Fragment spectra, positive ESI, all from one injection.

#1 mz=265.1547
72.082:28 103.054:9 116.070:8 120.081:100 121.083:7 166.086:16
C14H21N2O3+; most likely C14H20N2O3 as [M+H]+. No structure assigned. Class: Carboxylic acids and derivatives. Estimated probability 1.00. Eluted at 133 s.
Peak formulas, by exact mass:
- m/z 166.086 C9H12NO2+ (C5H9NO lost)
- m/z 120.081 C8H10N+
- m/z 116.070 C5H10NO2+
- m/z 103.054 C8H7+
- m/z 72.082 C4H10N+
Structure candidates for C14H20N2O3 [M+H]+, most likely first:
- Valylphenylalanine, CC(C)C(N)C(=O)NC(Cc1ccccc1)C(=O)O (10%)
- not listed (90%)

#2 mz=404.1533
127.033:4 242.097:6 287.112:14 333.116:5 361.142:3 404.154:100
C15H27NNaO10+; most likely C15H27NO10 as [M+Na]+. No structure assigned. This scan alone may not settle the call. Estimated probability 0.87. Eluted at 49 s.
Peak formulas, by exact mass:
- m/z 404.154 C15H27NNaO10+ precursor
- m/z 333.116 C12H22NaO9+ (C3H5NO lost)
Structure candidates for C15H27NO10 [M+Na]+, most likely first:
- CC(C)(COC1OC(CO)C(O)C(O)C1O)C(O)C(=O)NCCC(=O)O (15%)
- not listed (85%)

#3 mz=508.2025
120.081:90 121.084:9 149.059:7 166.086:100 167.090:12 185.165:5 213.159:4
Ion formula probably C21H34NO13+. Another ion of the same compound would help confirm this. Estimated probability 0.64. Eluted at 34 s.
Peak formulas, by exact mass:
- m/z 166.086 C9H12NO2+
- m/z 149.059 C9H9O2+
- m/z 120.081 C8H10N+

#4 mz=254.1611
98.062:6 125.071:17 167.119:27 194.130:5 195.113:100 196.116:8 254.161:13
Tentatively Verpacamide A, NC(N)=NCCCC1NC(=O)C2CCCN2C1=O or a related isomer (C11H19N5O2, [M+H]+). Class: Carboxylic acids and derivatives. Estimated probability 0.58. Eluted at 28 s.
Peak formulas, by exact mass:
- m/z 254.161 C11H20N5O2+ precursor
- m/z 195.113 C10H15N2O2+ (CH5N3 lost)
- m/z 194.130 C10H16N3O+ (CH4N2O lost)
- m/z 167.119 C9H15N2O+ (C2H5N3O lost)
- m/z 125.071 C6H9N2O+
- m/z 98.062 C5H8NO+
Structure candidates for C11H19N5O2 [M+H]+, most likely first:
- Verpacamide A, NC(N)=NCCCC1NC(=O)C2CCCN2C1=O (58%)
- not listed (42%)

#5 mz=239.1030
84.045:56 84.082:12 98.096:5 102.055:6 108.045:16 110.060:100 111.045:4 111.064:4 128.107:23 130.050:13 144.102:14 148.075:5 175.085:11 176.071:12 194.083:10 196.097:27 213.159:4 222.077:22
Tentatively gamma-Glutaminyl-4-hydroxybenzene, NC(CCC(=O)Nc1ccc(O)cc1)C(=O)O or a related isomer (C11H14N2O4, [M+H]+). Estimated probability 0.51. Eluted at 23 s.
Peak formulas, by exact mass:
- m/z 222.077 C11H12NO4+ (NH3 lost)
- m/z 196.097 C10H14NO3+ (HNCO lost)
- m/z 176.071 C10H10NO2+ (CH5NO2 lost)
- m/z 148.075 C9H10NO+ (C2H5NO3 lost)
- m/z 130.050 C5H8NO3+
- m/z 111.045 C6H7O2+
- m/z 110.060 C6H8NO+
- m/z 108.045 C6H6NO+
- m/z 102.055 C4H8NO2+
- m/z 98.096 C6H12N+
- m/z 84.082 C5H10N+
- m/z 84.045 C4H6NO+
Structure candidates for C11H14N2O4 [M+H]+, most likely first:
- gamma-Glutaminyl-4-hydroxybenzene, NC(CCC(=O)Nc1ccc(O)cc1)C(=O)O (42%)
- 2-amino-5-(2-hydroxyanilino)-5-oxopentanoic acid, NC(CCC(=O)Nc1ccccc1O)C(=O)O (7%)
- not listed (51%)

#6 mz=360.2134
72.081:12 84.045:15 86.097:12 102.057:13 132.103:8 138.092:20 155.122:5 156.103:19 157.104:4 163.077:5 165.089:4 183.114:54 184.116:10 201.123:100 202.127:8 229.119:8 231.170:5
Tentatively Glu-Val-Leu, CC(C)CC(NC(=O)C(NC(=O)C(N)CCC(=O)O)C(C)C)C(=O)O or a related isomer (C16H29N3O6, [M+H]+). Estimated probability 0.52. Eluted at 162 s.
Peak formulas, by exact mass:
- m/z 231.170 C11H23N2O3+
- m/z 229.119 C10H17N2O4+
- m/z 201.123 C9H17N2O3+
- m/z 183.114 C9H15N2O2+
- m/z 163.077 C10H11O2+
- m/z 156.103 C8H14NO2+
- m/z 138.092 C8H12NO+
- m/z 132.103 C6H14NO2+
- m/z 86.097 C5H12N+
- m/z 84.045 C4H6NO+
- m/z 72.081 C4H10N+
Structure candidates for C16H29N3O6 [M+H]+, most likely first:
- Glu-Val-Leu, CC(C)CC(NC(=O)C(NC(=O)C(N)CCC(=O)O)C(C)C)C(=O)O (32%)
- Glu-Val-Ile, CCC(C)C(NC(=O)C(NC(=O)C(N)CCC(=O)O)C(C)C)C(=O)O (11%)
- not listed (57%)

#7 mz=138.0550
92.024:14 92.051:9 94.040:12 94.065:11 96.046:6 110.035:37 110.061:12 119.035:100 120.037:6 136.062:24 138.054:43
Composition C7H8NO2+; not identified further. Eluted at 20 s.

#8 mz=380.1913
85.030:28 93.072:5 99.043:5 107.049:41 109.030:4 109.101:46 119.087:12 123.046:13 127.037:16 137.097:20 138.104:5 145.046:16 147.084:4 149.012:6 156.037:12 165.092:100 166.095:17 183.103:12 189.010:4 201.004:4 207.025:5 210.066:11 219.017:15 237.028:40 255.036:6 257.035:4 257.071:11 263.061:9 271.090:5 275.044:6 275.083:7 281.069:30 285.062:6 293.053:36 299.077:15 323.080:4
Ion formula probably C16H30NO9+. Another ion of the same compound would help confirm this. Estimated probability 0.74. Eluted at 147 s.
Peak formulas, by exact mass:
- m/z 201.004 C7H5O7+
- m/z 183.103 C10H15O3+
- m/z 165.092 C10H13O2+
- m/z 137.097 C9H13O+
- m/z 109.101 C8H13+
- m/z 107.049 C7H7O+
- m/z 85.030 C4H5O2+

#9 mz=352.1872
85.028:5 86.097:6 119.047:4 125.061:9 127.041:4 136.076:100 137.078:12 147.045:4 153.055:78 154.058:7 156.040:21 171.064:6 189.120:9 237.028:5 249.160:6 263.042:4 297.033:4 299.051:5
C17H26N3O5+; most likely C17H25N3O5 as [M+H]+. No structure assigned. Estimated probability 0.86. Eluted at 80 s.
Peak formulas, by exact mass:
- m/z 249.160 C14H21N2O2+
- m/z 156.040 C5H6N3O3+
- m/z 153.055 C8H9O3+
- m/z 147.045 C9H7O2+
- m/z 136.076 C8H10NO+
- m/z 125.061 C7H9O2+
- m/z 86.097 C5H12N+
- m/z 85.028 C4H5O2+
Structure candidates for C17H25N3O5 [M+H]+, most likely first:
- Tyr-Leu-Gly, CC(C)CC(NC(=O)C(N)Cc1ccc(O)cc1)C(=O)NCC(=O)O (24%)
- Tyr-Gly-Ile, CCC(C)C(NC(=O)CNC(=O)C(N)Cc1ccc(O)cc1)C(=O)O (12%)
- Tyr-Ile-Gly, CCC(C)C(NC(=O)C(N)Cc1ccc(O)cc1)C(=O)NCC(=O)O (9%)
- Tyr-Gly-Leu, CC(C)CC(NC(=O)CNC(=O)C(N)Cc1ccc(O)cc1)C(=O)O (8%)
- Leu-Tyr-Gly, CC(C)CC(N)C(=O)NC(Cc1ccc(O)cc1)C(=O)NCC(=O)O (8%)
- not listed (39%)

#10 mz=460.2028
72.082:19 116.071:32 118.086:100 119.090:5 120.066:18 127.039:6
Small ions: 120.066 C4H10NO3+, 118.086 C5H12NO2+, 116.071 C5H10NO2+, 72.082 C4H10N+. Formula: undetermined. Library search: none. Eluted at 19 s.

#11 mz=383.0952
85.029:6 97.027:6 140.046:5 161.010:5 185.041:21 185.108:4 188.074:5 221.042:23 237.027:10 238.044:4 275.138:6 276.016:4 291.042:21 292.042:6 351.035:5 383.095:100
Ion formula probably C15H20NaO10+. Estimated probability 0.77. Eluted at 64 s.
Peak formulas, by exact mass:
- m/z 383.095 C15H20NaO10+ precursor
- m/z 238.044 C9H11NaO6+•
- m/z 221.042 C9H10NaO5+
- m/z 185.041 C6H10NaO5+
- m/z 140.046 C7H8O3+•
- m/z 97.027 C3H6NaO2+
- m/z 85.029 C4H5O2+

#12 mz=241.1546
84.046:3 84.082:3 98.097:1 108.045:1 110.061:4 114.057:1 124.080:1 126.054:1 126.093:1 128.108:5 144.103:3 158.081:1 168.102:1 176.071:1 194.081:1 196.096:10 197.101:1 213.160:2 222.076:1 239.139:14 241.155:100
Composition C12H21N2O3+; not identified further. This scan alone may not settle the call. Estimated probability 0.93. Eluted at 26 s.
Peak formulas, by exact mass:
- m/z 241.155 C12H21N2O3+ precursor
- m/z 213.160 C11H21N2O2+ (CO lost)
- m/z 196.096 C10H14NO3+ (C2H7N lost)
- m/z 168.102 C9H14NO2+ (C3H7NO lost)
- m/z 158.081 C7H12NO3+ (C5H9N lost)
- m/z 144.103 C7H14NO2+ (C5H7NO lost)
- m/z 128.108 C7H14NO+
- m/z 126.093 C7H12NO+
- m/z 126.054 C6H8NO2+
- m/z 110.061 C6H8NO+
- m/z 108.045 C6H6NO+
- m/z 98.097 C6H12N+
- m/z 84.082 C5H10N+
- m/z 84.046 C4H6NO+

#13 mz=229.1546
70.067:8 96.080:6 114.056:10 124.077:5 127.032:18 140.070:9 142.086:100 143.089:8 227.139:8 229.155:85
Tentatively Tmap, CC(C(=O)N1CCCC1C(=O)[O-])[N+](C)(C)C (C11H21N2O3, [M]+). Estimated probability 0.66. Eluted at 21 s.
Peak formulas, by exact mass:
- m/z 229.155 C11H21N2O3+ precursor
- m/z 142.086 C7H12NO2+ (C4H9NO lost)
- m/z 124.077 C7H10NO+
- m/z 114.056 C5H8NO2+
- m/z 96.080 C6H10N+
Structure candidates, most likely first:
- Tmap, CC(C(=O)N1CCCC1C(=O)[O-])[N+](C)(C)C as [M]+ (66%)
- C[N+](C)(C)CCC(=O)N1CCCC1C(=O)O as [M]+ (in silico) (3%)
- not listed (31%)

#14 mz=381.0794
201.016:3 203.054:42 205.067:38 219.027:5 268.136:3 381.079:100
Ion formula probably C15H18NaO10+. Estimated probability 0.51. Eluted at 16 s.
Peak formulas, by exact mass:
- m/z 381.079 C15H18NaO10+ precursor
- m/z 219.027 C9H8NaO5+
- m/z 203.054 C6H12NaO6+
- m/z 201.016 C9H6NaO4+

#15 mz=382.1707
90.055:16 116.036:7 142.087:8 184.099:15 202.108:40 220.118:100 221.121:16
Tentatively CC(C)(COC1OC(CO)C(O)C(O)C1O)C(O)C(=O)NCCC(=O)O or a related isomer (C15H27NO10, [M+H]+). Estimated probability 0.56. Eluted at 49 s.
Peak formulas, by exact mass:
- m/z 220.118 C9H18NO5+
- m/z 202.108 C9H16NO4+
- m/z 142.087 C7H12NO2+
- m/z 116.036 C4H6NO3+
- m/z 90.055 C3H8NO2+
Structure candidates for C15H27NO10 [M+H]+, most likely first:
- CC(C)(COC1OC(CO)C(O)C(O)C1O)C(O)C(=O)NCCC(=O)O (24%)
- not listed (76%)

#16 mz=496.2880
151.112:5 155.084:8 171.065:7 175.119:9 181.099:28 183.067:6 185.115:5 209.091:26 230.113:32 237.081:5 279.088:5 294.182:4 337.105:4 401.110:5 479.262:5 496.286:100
C22H38N7O6+; most likely C22H37N7O6 as [M+H]+. No structure assigned. Class: Polypeptides. Estimated probability 0.80. Eluted at 153 s.
Peak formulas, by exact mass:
- m/z 496.286 C22H38N7O6+ precursor
- m/z 479.262 C22H35N6O6+ (NH3 lost)
- m/z 337.105 C13H15N5O6+•
- m/z 294.182 C15H24N3O3+
- m/z 279.088 C14H15O6+
- m/z 230.113 C9H16N3O4+
- m/z 185.115 C6H13N6O+
- m/z 181.099 C9H13N2O2+
- m/z 175.119 C6H15N4O2+
- m/z 151.112 C10H15O+

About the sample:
Source given for the study: food metagenome
Instrument: maXis
Extract: ethanol-water (19:1)
Food category: food_source_plant
Setting: solid material, frozen
Material: Pine_nuts_Pignolias
Method: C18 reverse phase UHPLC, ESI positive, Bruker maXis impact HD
Study: GFOP - Food - Beverage - Data set 1
Accession: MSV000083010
